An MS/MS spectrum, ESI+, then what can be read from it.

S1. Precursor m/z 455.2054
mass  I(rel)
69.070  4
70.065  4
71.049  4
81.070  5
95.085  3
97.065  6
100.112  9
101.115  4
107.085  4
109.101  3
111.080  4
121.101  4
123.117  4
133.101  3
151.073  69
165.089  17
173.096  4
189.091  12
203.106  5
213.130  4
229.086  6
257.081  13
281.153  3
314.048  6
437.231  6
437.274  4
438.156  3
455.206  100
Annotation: Tentative composition C26H31O7+. A better scan would help confirm this. It comes off at 4.6 min.

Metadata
Source: Alternaria
Instrument: Q Exactive
Material: fungal culture extract
Extract: ethyl acetate
Method: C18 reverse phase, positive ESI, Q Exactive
Time: 3 weeks
Study: Chemical and Genetic Fungal Diversity
